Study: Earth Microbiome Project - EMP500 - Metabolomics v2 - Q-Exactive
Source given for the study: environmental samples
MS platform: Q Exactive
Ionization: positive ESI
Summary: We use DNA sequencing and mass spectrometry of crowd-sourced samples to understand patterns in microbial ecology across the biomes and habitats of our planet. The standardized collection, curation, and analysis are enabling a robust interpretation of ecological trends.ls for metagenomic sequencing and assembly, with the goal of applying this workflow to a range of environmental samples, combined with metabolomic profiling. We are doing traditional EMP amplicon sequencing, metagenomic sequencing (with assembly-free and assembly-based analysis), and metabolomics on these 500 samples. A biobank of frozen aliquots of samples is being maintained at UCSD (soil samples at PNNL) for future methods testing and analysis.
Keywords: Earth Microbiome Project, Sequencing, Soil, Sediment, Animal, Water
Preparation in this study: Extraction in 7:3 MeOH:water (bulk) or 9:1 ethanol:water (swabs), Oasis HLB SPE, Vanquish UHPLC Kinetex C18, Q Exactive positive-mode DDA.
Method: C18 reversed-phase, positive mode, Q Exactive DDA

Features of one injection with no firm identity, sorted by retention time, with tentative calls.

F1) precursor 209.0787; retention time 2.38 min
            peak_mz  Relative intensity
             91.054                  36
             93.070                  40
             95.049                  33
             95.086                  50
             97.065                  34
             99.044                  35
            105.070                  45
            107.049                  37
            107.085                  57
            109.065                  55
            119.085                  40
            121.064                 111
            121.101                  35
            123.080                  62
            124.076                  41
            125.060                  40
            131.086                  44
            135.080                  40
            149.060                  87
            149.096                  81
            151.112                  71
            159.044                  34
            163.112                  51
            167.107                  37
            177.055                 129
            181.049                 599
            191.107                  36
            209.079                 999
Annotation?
Fragments with one fitting formula: 125.060 C7H9O2+, 123.080 C8H11O+, 119.085 C9H11+, 109.065 C7H9O+, 107.085 C8H11+, 99.044 C5H7O2+, 97.065 C6H9O+, 95.086 C7H11+, 95.049 C6H7O+, 93.070 C7H9+, 91.054 C7H7+. Formula: undetermined. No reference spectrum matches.

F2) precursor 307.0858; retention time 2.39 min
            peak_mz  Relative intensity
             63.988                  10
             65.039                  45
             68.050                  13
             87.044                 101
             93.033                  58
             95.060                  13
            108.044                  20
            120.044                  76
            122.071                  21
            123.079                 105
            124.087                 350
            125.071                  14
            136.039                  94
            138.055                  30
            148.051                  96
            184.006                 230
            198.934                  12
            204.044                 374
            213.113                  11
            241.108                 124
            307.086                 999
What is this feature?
Likely Cc1cc(C)nc(NS(=O)(=O)c2ccc(NC=O)cc2)n1 (C13H14N4O3S, [M+H]+). Likely class: Benzene and substituted derivatives. Estimated probability 0.73.
Ranked candidates for C13H14N4O3S [M+H]+: Cc1cc(C)nc(NS(=O)(=O)c2ccc(NC=O)cc2)n1: 73%; not listed: 27%
Assigned peaks: 65.039 C5H5+; 87.044 C4H7O2+; 93.033 C6H5O+; 108.044 C6H6NO+; 120.044 C7H6NO+ (piece *c1ccc(NC=O)cc1); 122.071 C6H8N3+ (piece *Nc1nc(C)cc(C)n1); 123.079 C6H9N3+•; 124.087 C6H10N3+ (piece *Nc1nc(C)cc(C)n1); 136.039 C7H6NO2+; 138.055 C7H8NO2+; 148.051 C7H6N3O+; 184.006 C7H6NO3S+ (piece *S(=O)(=O)c1ccc(NC=O)cc1); 204.044 C6H10N3O3S+; 241.108 C13H13N4O+; 307.086 C13H15N4O3S+ (precursor)

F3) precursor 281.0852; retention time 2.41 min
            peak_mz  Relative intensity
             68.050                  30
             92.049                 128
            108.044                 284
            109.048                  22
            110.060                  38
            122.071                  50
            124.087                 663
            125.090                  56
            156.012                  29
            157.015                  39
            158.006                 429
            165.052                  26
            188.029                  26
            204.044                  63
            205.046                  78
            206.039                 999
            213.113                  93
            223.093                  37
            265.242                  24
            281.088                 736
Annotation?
Fragments with one fitting formula: 124.087 C6H10N3+. Formula: undetermined. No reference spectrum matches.

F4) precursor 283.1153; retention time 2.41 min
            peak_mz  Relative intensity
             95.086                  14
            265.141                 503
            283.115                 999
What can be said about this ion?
Ion formula C12H20NaO6+; adduct and structure open. A better scan would help confirm this.

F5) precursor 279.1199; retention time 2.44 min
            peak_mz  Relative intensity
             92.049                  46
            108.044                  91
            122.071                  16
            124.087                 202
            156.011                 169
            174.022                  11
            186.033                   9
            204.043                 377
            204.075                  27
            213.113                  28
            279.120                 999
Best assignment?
Best ion formula, uncertain: C13H20NaO5+. Another ion of the same compound would help confirm this.

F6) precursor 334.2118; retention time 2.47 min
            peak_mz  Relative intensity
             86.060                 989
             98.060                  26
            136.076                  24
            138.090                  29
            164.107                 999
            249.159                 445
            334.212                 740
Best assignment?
Likely formula C18H27N3O3 ([M+H]+, ion C18H28N3O3+). Estimated probability 0.82.
Assigned peaks: 86.060 C4H8NO+; 164.107 C10H14NO+; 249.159 C14H21N2O2+; 334.212 C18H28N3O3+ (precursor)

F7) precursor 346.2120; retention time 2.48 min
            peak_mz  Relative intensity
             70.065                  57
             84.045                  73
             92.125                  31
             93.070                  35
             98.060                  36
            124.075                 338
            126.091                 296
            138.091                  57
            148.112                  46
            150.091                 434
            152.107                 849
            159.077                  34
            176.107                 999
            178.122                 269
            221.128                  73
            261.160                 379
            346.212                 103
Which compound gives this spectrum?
Best ion formula, uncertain: C19H28N3O3+. Estimated probability 0.60.
Assigned peaks: 70.065 C4H8N+; 84.045 C4H6NO+; 124.075 C7H10NO+; 126.091 C7H12NO+; 138.091 C8H12NO+; 148.112 C10H14N+; 150.091 C9H12NO+; 152.107 C9H14NO+; 176.107 C11H14NO+; 178.122 C11H16NO+; 221.128 C12H17N2O2+; 261.160 C15H21N2O2+; 346.212 C19H28N3O3+ (precursor)

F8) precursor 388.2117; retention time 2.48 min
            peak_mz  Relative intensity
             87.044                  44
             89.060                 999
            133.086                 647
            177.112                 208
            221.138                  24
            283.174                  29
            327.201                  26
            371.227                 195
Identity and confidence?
Best ion formula, uncertain: C22H30NO5+. Estimated probability 0.64.
Assigned peaks: 87.044 C4H7O2+

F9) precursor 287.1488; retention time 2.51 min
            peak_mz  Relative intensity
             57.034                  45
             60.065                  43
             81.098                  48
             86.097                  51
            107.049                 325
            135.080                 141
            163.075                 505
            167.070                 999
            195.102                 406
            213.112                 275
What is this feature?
[M+H]+ of C14H22O6; best candidate, uncertain: COc1cc(CCCO)cc(OC)c1OC(CO)CO. Likely class: Benzene and substituted derivatives. Estimated probability 0.67.
Ranked candidates for C14H22O6 [M+H]+: COc1cc(CCCO)cc(OC)c1OC(CO)CO: 67%; not listed: 33%
Assigned peaks: 57.034 C3H5O+; 107.049 C7H7O+; 135.080 C9H11O+; 167.070 C9H11O3+; 195.102 C11H15O3+; 213.112 C11H17O4+

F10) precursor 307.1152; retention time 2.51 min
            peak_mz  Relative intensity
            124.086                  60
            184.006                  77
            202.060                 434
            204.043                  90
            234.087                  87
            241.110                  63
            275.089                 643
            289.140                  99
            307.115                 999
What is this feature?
Best ion formula, uncertain: C14H20NaO6+. A better scan would help confirm this. Estimated probability 0.88.
Assigned peaks: 202.060 C10H11NaO3+•; 234.087 C11H15NaO4+•; 275.089 C13H16NaO5+; 307.115 C14H20NaO6+ (precursor)

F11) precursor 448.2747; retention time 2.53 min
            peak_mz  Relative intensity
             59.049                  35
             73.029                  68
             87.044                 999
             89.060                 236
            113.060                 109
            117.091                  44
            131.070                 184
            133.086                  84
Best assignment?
Best ion formula, uncertain: C18H42NO11+. Estimated probability 0.66.
Assigned peaks: 73.029 C3H5O2+; 87.044 C4H7O2+; 89.060 C4H9O2+; 113.060 C6H9O2+; 117.091 C6H13O2+; 131.070 C6H11O3+; 133.086 C6H13O3+

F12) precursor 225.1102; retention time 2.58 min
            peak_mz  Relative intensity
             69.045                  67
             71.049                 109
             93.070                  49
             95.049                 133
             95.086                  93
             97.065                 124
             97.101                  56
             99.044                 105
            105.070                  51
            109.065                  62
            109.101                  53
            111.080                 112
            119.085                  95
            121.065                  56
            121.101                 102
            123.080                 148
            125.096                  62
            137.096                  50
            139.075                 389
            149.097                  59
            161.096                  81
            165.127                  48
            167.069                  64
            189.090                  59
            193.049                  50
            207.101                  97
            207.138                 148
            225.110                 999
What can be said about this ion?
Best ion formula, uncertain: C10H18NaO4+. The call may need more than this one scan. Estimated probability 0.65.
Assigned peaks: 71.049 C4H7O+; 93.070 C7H9+; 95.049 C6H7O+; 95.086 C7H11+; 97.065 C6H9O+; 97.101 C7H13+; 99.044 C5H7O2+; 105.070 C8H9+; 109.065 C7H9O+; 109.101 C8H13+; 111.080 C7H11O+; 119.085 C9H11+; 121.065 C8H9O+; 121.101 C9H13+; 123.080 C8H11O+; 125.096 C8H13O+; 137.096 C9H13O+; 139.075 C8H11O2+; 149.097 C10H13O+; 225.110 C10H18NaO4+ (precursor)

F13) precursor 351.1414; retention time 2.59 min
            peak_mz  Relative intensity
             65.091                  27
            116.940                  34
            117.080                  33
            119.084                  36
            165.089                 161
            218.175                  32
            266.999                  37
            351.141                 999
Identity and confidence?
Ion formula C16H24NaO7+; adduct and structure open. Another ion of the same compound would help confirm this.

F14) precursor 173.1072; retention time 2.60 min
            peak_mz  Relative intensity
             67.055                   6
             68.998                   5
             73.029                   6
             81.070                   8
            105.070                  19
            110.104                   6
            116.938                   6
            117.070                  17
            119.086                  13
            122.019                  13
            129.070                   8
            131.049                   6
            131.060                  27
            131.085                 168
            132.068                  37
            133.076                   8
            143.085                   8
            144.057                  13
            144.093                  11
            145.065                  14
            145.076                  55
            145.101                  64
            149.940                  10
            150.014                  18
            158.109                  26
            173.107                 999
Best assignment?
Best ion formula, uncertain: C11H13N2+. Estimated probability 0.81.
Assigned peaks: 81.070 C6H9+; 105.070 C8H9+; 117.070 C9H9+; 119.086 C9H11+; 129.070 C10H9+; 131.060 C8H7N2+; 131.085 C10H11+; 132.068 C8H8N2+•; 133.076 C8H9N2+; 145.076 C9H9N2+; 173.107 C11H13N2+ (precursor)

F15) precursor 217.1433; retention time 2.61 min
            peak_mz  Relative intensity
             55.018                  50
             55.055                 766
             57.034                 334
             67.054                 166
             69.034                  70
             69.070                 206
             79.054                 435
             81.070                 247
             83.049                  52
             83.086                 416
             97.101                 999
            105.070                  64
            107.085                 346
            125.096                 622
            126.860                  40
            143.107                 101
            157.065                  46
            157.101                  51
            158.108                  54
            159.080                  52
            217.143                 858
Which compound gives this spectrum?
A weak lead: MG 8:0;O, C11H22O5, [M+H-H2O]+. Estimated probability 0.94.
Assigned peaks: 55.018 C3H3O+; 55.055 C4H7+; 57.034 C3H5O+; 67.054 C5H7+; 69.034 C4H5O+; 69.070 C5H9+; 79.054 C6H7+; 81.070 C6H9+; 83.049 C5H7O+; 83.086 C6H11+; 97.101 C7H13+; 105.070 C8H9+; 107.085 C8H11+; 125.096 C8H13O+; 143.107 C8H15O2+; 217.143 C11H21O4+ (precursor)
